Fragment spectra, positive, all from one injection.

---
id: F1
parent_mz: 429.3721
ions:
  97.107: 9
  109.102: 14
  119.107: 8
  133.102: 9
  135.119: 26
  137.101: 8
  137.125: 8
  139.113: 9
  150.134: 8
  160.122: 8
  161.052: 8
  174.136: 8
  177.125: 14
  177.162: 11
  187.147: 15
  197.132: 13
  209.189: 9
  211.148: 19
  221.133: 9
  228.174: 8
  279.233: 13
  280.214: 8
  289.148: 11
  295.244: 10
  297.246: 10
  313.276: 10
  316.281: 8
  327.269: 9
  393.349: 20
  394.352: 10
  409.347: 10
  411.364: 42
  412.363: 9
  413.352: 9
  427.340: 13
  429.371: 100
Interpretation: Tentative composition C29H49O2+. RT = 7.7 min

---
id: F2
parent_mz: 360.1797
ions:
  83.053: 3
  85.877: 5
  95.082: 3
  101.064: 3
  104.990: 3
  105.034: 15  # C7H5O+
  106.908: 3
  106.996: 3
  113.099: 4
  119.859: 4
  123.112: 4
  127.992: 4
  147.114: 3
  148.051: 4
  149.025: 9
  154.930: 5
  163.076: 100  # C10H11O2+
  164.079: 22
  165.080: 6
  186.087: 3
  205.188: 3
  250.179: 4
  255.231: 3
  255.235: 3
  262.012: 3
  304.181: 3
  313.205: 3
  313.272: 2
  320.167: 3
  321.285: 5
  323.294: 3
  341.191: 5
  343.152: 10
  358.373: 4
Interpretation: Tentative composition C20H26NO5+. Estimated probability 0.57. RT = 8.1 min

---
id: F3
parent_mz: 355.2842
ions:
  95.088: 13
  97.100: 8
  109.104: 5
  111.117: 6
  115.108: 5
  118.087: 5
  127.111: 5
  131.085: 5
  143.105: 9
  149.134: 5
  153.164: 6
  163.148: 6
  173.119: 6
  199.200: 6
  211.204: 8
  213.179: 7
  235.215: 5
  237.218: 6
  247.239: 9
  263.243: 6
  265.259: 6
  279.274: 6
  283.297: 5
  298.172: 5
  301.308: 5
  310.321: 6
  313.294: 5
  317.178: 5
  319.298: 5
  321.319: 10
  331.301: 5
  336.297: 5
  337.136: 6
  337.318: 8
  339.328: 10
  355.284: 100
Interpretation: Tentative composition C21H39O4+. This scan alone may not settle the call. RT = 7.8 min

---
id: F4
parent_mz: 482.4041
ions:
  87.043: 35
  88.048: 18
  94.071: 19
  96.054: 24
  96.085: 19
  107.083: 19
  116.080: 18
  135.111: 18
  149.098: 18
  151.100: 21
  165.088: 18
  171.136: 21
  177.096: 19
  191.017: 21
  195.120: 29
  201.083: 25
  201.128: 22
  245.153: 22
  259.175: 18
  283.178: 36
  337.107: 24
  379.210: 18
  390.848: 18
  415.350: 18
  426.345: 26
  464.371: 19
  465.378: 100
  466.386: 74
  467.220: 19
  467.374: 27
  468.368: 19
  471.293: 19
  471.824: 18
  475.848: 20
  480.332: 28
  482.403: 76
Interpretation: Neutral losses: NH3 to 465.378. Fragments with one fitting formula: 87.043 C4H7O2+. RT = 7.6 min

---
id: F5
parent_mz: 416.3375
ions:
  93.070: 9  # C7H9+
  97.063: 34
  97.097: 17
  99.078: 9
  121.028: 9  # C7H5O2+
  123.004: 9
  123.115: 9
  125.059: 27  # C7H9O2+
  125.085: 9
  126.067: 10
  143.070: 100  # C7H11O3+
  144.072: 10
  147.189: 9
  149.098: 9
  163.147: 15  # C12H19+
  166.088: 9
  173.134: 11
  191.187: 9
  202.181: 10  # C11H24NO2+
  217.123: 9  # C14H17O2+
  227.744: 11
  233.225: 9
  239.237: 9  # C16H31O+
  247.201: 11
  268.119: 9
  273.263: 9
  275.199: 9
  309.190: 9
  381.299: 23  # C23H41O4+ loss of H2O + NH3
  382.304: 11
  383.301: 9
  398.345: 9
  399.314: 41
  400.318: 10
  401.322: 9
  416.341: 22  # C23H46NO5+ (precursor)
Interpretation: Tentative composition C23H46NO5+. Estimated probability 0.81. RT = 7.8 min

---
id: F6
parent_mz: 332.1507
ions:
  85.072: 3
  95.088: 4
  97.103: 2
  99.062: 2
  105.033: 12  # C7H5O+
  113.059: 3
  123.832: 2
  127.161: 3
  137.130: 2
  149.011: 3
  149.060: 100  # C9H9O2+
  150.062: 19
  151.066: 3
  168.188: 2
  177.165: 2
  213.155: 3
  229.205: 2
  242.254: 3
  295.193: 3
  297.174: 3
  313.167: 2
  313.269: 2
  317.190: 3
Interpretation: Tentative composition C18H22NO5+. This scan alone may not settle the call. Estimated probability 0.90. RT = 7.6 min

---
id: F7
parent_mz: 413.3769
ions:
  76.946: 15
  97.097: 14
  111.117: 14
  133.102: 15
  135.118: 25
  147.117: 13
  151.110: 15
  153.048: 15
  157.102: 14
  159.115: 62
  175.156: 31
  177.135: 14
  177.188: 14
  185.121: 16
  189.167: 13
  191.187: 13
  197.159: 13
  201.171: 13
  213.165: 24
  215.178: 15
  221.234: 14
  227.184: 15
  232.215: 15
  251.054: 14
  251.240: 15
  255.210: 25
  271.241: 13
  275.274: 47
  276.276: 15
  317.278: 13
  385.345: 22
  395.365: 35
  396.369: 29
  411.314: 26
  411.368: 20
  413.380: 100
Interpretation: Tentative composition C29H49O+. This scan alone may not settle the call. RT = 8.1 min

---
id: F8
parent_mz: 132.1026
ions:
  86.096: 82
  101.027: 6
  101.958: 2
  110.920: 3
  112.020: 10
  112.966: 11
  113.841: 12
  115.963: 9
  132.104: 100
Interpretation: Neutral losses: CH2O2 to 86.096. Fragments with one fitting formula: 86.096 C5H12N+. Commonly read as 86.096 (leucine or isoleucine immonium), though other structures fit. Formula candidates: C6H14NO2+, score 0.20. RT = 7.9 min

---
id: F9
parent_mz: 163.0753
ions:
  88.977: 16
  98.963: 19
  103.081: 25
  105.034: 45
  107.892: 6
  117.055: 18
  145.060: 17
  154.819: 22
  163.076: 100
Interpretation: C10H11O2+; most likely C10H10O2 as [M+H]+. No structure assigned. RT = 7.8 min

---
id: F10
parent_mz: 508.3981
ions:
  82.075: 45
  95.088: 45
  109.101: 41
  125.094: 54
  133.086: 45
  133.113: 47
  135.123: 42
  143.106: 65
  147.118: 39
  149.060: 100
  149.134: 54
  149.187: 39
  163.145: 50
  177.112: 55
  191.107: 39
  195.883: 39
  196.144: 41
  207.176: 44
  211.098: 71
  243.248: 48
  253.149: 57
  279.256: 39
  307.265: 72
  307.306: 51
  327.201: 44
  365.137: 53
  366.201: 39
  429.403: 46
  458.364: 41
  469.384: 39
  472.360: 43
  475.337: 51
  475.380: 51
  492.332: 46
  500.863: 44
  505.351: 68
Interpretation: Tentative composition C30H54NO5+. This scan alone may not settle the call. Some main peaks are unassigned, so the spectrum may be mixed. RT = 7.6 min

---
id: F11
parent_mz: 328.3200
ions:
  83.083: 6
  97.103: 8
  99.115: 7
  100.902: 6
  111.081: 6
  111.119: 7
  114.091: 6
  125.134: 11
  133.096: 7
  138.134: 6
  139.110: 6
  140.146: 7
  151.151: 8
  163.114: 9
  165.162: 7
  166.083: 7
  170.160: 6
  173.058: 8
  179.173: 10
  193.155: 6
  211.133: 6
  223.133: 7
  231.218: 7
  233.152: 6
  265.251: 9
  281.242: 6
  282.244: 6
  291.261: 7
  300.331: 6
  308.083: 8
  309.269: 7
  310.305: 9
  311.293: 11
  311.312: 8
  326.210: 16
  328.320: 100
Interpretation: The ion is C20H42NO2+. This scan alone may not settle the call. RT = 8.0 min

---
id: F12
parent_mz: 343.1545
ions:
  84.030: 3
  91.052: 4
  93.070: 4
  97.099: 4
  104.936: 3
  105.033: 21  # C7H5O+
  106.035: 6
  109.100: 3
  127.072: 3
  135.117: 3
  137.096: 2
  141.129: 4
  149.103: 3
  153.093: 3
  153.124: 3
  163.076: 100  # C10H11O2+
  163.108: 4
  163.147: 3
  164.079: 10
  169.156: 2
  181.116: 3
  183.133: 3
  207.130: 2
  236.995: 3
  255.269: 4
  256.173: 3
  279.232: 24
  280.234: 5
  281.233: 3
  291.272: 2
  307.260: 3
  323.330: 3
  325.274: 19
  327.220: 2
  328.288: 2
  341.304: 3
Interpretation: [M+H]+ of C20H22O5; best candidate, uncertain: Di(propylene glycol) dibenzoate, CC(COCC(C)OC(=O)c1ccccc1)OC(=O)c1ccccc1. Estimated probability 0.54. RT = 7.6 min.
Possible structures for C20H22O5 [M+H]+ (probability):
- Di(propylene glycol) dibenzoate, CC(COCC(C)OC(=O)c1ccccc1)OC(=O)c1ccccc1 (0.54)
- 2-(2-benzoyloxypropoxy)propyl benzoate, CC(COC(=O)c1ccccc1)OCC(C)OC(=O)c1ccccc1 (0.08)
- 3-(3-benzoyloxypropoxy)propyl benzoate, O=C(OCCCOCCCOC(=O)c1ccccc1)c1ccccc1 (0.07)
- not listed (0.31)

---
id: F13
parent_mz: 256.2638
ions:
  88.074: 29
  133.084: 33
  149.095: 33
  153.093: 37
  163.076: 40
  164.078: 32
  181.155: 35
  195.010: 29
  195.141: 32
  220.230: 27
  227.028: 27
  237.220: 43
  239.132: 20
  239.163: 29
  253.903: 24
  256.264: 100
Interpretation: Tentative composition C16H34NO+. This scan alone may not settle the call. Some main peaks are unassigned, so the spectrum may be mixed. RT = 8.1 min

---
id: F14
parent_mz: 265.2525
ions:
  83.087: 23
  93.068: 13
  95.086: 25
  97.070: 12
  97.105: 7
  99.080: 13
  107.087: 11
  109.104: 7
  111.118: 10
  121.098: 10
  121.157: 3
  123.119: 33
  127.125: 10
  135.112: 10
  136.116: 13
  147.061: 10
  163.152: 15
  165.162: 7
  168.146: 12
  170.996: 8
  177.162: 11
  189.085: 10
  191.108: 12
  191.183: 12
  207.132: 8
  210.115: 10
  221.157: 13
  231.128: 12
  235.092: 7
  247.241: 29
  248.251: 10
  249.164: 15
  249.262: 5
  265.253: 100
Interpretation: The ion is C18H33O+. RT = 7.9 min

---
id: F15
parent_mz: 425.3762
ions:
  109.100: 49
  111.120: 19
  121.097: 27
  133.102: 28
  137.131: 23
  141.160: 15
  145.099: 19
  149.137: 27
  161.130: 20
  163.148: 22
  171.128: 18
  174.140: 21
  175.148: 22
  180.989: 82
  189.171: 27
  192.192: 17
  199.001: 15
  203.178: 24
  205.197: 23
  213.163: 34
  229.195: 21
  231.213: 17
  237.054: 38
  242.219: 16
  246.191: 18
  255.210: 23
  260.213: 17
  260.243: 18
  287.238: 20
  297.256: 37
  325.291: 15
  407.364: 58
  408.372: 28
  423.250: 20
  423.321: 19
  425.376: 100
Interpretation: The ion is C30H49O+. This scan alone may not settle the call. RT = 8.0 min

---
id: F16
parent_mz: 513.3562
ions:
  83.084: 6
  85.103: 10
  93.068: 3
  95.085: 9  # C7H11+
  97.101: 8  # C7H13+
  103.073: 4
  109.102: 7
  123.116: 6  # C9H15+
  125.131: 4
  133.088: 4
  151.151: 4
  159.119: 4
  191.180: 6  # C14H23+
  192.178: 5
  201.129: 3
  205.196: 4
  211.140: 3
  239.237: 100  # C16H31O+
  240.241: 15
  249.146: 4
  257.185: 3
  257.249: 60  # C16H33O2+
  257.291: 3
  258.251: 14
  259.175: 5
  275.259: 23  # C16H35O3+
  276.258: 4
  347.226: 5
  371.256: 4  # C24H35O3+
  397.269: 5
  453.337: 6  # C30H45O3+ loss of C2H4O2
  454.341: 4
  455.313: 5  # C29H43O4+ loss of C3H6O
  475.316: 5
  495.350: 5  # C32H47O4+ loss of H2O
  511.303: 17
Interpretation: Tentative composition C32H49O5+. This scan alone may not settle the call. Estimated probability 0.77. RT = 7.7 min

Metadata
Species: Homo sapiens
MS platform: maXis
Preparation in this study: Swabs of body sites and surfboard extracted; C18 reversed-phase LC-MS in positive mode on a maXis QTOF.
Material: skin swab: Hand
Method: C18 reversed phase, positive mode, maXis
Project: Surferbiome Ireland
